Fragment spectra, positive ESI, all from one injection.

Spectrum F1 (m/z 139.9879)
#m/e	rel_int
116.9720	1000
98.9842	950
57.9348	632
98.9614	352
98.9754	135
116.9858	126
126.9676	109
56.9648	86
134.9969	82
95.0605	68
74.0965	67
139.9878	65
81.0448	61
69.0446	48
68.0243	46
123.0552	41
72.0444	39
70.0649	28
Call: Reads as inorganic or metal-containing ion. Confidence 0.80. The spectrum may be mixed. Observed at 9.3 min. Collision energy 35.

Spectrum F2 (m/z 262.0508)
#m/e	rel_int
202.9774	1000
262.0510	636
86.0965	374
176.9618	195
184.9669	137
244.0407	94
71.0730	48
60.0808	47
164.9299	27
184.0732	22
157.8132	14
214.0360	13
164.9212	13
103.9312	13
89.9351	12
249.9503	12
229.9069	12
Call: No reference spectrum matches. Candidate ion formulas, none certain: C10H14Cl2N3O+ (score 0.41, explains 74%); C6H17NO6PS+ (score 0.18, explains 78%); C11H13NNaO3S+ (score 0.15, explains 78%). Neutral losses: C3H9N to 202.9774. Observed at 9.4 min. Collision energy 35.

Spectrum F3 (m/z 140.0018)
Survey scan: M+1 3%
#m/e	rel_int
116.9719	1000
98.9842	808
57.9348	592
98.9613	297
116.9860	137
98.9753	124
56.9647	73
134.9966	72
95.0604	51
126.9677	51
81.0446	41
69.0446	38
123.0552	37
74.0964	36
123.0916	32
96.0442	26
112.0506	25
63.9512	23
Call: Reads as inorganic or metal-containing ion. Confidence 0.80. Observed at 9.3 min. Collision energy 35.

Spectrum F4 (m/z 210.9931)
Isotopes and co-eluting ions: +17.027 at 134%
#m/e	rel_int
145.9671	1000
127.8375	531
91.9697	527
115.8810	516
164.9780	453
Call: Reads as inorganic or metal-containing ion. Confidence 0.65. Observed at 9.3 min. Collision energy 35.

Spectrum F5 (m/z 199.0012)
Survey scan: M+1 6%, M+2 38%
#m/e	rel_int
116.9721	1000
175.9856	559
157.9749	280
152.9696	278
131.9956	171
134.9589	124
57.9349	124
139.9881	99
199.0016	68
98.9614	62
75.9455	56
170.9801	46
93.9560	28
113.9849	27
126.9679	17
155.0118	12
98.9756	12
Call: Reads as inorganic or metal-containing ion. Confidence 0.80. Observed at 9.4 min. Collision energy 35.

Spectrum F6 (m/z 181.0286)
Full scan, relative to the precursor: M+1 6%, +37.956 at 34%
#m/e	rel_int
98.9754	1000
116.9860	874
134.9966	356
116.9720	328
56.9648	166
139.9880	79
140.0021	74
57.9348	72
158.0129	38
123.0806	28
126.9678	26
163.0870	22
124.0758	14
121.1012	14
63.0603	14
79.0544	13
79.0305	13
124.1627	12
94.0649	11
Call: Reads as inorganic or metal-containing ion. Confidence 0.80. Observed at 9.3 min. Collision energy 35.

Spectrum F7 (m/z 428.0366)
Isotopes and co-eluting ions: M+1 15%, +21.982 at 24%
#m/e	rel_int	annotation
136.0618	1000	C5H6N5+
348.0712	97	C10H15N5O7P+
428.0380	85	C10H16N5O10P2+ (precursor)
97.0284	30
232.0837	13
Call: [M+H]+ of C10H15N5O10P2; best candidate, uncertain: Adenosine 5'-diphosphate, Nc1ncnc2c1ncn2C1OC(COP(=O)(O)OP(=O)(O)O)C(O)C1O. Likely class: Purine nucleotides. Confidence 0.61. Observed at 9.3 min. Collision energy 35.
Structure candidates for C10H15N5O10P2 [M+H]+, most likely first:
- Adenosine 5'-diphosphate, Nc1ncnc2c1ncn2C1OC(COP(=O)(O)OP(=O)(O)O)C(O)C1O (61%)
- Adenosine 3',5'-diphosphate, Nc1ncnc2c1ncn2C1OC(COP(=O)(O)O)C(OP(=O)(O)O)C1O (5%)
- not listed (34%)

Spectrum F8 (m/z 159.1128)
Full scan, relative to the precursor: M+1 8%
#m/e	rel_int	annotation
131.1179	1000	C6H15N2O+
159.1129	249	C7H15N2O2+ (precursor)
88.0757	156	C4H10NO+
70.0650	92	C4H8N+
98.0600	40	C5H8NO+
84.0807	38
113.1073	30
116.0706	21
56.0494	21
129.1023	20
87.0917	19
72.0443	18
58.0651	16
72.0807	14
114.0550	12
84.0680	12
141.1021	11
Call: Likely 4-(2-hydroxyethyl)piperazine-1-carbaldehyde, O=CN1CCN(CCO)CC1 (C7H14N2O2, [M+H]+). Likely class: Diazinanes. Confidence 0.74. Observed at 9.3 min. Collision energy 35.
Structure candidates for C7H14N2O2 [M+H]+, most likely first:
- 4-(2-hydroxyethyl)piperazine-1-carbaldehyde, O=CN1CCN(CCO)CC1 (74%)
- 1-(2-hydroxyethyl)-3-methylpiperazin-2-one, CC1NCCN(CCO)C1=O (3%)
- not listed (23%)

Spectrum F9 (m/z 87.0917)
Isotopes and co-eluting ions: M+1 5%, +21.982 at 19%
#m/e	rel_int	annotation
87.0916	1000	C4H11N2+ (precursor)
70.0651	47	C4H8N+
59.0604	37	C2H7N2+
69.9585	16
Call: C4H11N2+; most likely C4H10N2 as [M+H]+. No structure assigned. Confidence 0.74. Observed at 9.3 min. Collision energy 35.
Structure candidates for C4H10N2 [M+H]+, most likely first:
- Piperazine, C1CNCCN1 (39%)
- butanimidamide, CCCC(=N)N (4%)
- 2-methylazetidin-2-amine, CC1(N)CCN1 (3%)
- not listed (54%)

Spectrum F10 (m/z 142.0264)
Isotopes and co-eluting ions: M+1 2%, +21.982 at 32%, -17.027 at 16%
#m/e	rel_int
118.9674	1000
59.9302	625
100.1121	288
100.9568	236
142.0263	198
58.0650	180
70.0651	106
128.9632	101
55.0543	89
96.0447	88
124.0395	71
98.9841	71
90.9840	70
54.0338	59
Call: Reads as inorganic or metal-containing ion. Confidence 0.80. Observed at 9.4 min. Collision energy 35.

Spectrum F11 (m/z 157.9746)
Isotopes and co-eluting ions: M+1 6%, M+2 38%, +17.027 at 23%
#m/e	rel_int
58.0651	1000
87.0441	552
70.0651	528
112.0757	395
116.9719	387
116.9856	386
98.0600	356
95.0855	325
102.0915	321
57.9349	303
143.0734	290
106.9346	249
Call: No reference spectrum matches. No formula scored well. Observed at 9.4 min. Collision energy 35.

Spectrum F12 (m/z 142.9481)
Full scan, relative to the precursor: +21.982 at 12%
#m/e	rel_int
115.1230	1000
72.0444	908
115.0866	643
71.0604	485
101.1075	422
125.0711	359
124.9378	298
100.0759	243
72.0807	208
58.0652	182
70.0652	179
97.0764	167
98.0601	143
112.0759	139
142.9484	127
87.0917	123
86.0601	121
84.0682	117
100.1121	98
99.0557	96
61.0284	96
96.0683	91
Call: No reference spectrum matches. No formula scored well. Neutral losses: H2O to 124.9378. Observed at 9.4 min. Collision energy 35.

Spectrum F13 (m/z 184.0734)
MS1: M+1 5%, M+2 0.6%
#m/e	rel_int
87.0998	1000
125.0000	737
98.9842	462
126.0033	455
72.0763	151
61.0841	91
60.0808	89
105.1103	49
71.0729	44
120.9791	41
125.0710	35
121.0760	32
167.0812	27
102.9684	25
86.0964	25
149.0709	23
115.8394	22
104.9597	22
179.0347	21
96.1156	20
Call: Ion formula C5H15NO4P+; adduct and structure open. Much of the strong signal is not assigned to this ion. Observed at 9.3 min. Collision energy 35.

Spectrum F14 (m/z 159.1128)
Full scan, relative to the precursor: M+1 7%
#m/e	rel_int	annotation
131.1180	1000	C6H15N2O+
159.1130	266	C7H15N2O2+ (precursor)
88.0757	155	C4H10NO+
70.0650	92	C4H8N+
84.0808	43	C5H10N+
113.1073	42	C6H13N2+
98.0600	40
129.1022	26
116.0707	21
56.0494	21
87.0917	18
58.0651	18
84.0682	15
72.0443	14
72.0807	12
Call: Likely 4-(2-hydroxyethyl)piperazine-1-carbaldehyde, O=CN1CCN(CCO)CC1 (C7H14N2O2, [M+H]+). Likely class: Diazinanes. Confidence 0.74. Observed at 9.4 min. Collision energy 35.
Structure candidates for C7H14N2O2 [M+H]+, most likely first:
- 4-(2-hydroxyethyl)piperazine-1-carbaldehyde, O=CN1CCN(CCO)CC1 (74%)
- 1-(2-hydroxyethyl)-3-methylpiperazin-2-one, CC1NCCN(CCO)C1=O (3%)
- not listed (23%)

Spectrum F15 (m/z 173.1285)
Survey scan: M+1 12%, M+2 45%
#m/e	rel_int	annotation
173.1286	1000	C8H17N2O2+ (precursor)
131.1179	623	C6H15N2O+
87.0440	530	C4H7O2+
130.0863	486	C6H12NO2+
112.0757	338	C6H10NO+
113.1073	234	C6H13N2+
88.0757	175	C4H10NO+
70.0650	161	C4H8N+
84.0807	82	C5H10N+
56.0495	70	C3H6N+
127.0866	56	C6H11N2O+
155.0815	55
86.0602	49	C4H8NO+
145.1337	45	C7H17N2O+
87.0917	37	C4H11N2+
113.0710	36	C5H9N2O+
72.0443	35	C3H6NO+
55.0543	29	C4H7+
Call: Tentatively 1-[4-(2-hydroxyethyl)piperazin-1-yl]ethanone, CC(=O)N1CCN(CCO)CC1 or a related isomer (C8H16N2O2, [M+H]+). Confidence 0.51. Observed at 9.3 min. Collision energy 35.
Structure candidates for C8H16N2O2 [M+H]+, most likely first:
- 1-[4-(2-hydroxyethyl)piperazin-1-yl]ethanone, CC(=O)N1CCN(CCO)CC1 (40%)
- 2-piperazin-1-ylethyl acetate, CC(=O)OCCN1CCNCC1 (11%)
- not listed (49%)

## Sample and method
Source: Homo sapiens
MS platform: Thermo Orbitrap Fusion Lumos Tribrid
Study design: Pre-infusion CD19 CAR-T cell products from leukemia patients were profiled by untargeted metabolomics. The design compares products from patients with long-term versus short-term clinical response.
Clinical group: leukemia
Method: HILIC positive mode
Material: pre-infusion CD19 CAR-T cells
Sample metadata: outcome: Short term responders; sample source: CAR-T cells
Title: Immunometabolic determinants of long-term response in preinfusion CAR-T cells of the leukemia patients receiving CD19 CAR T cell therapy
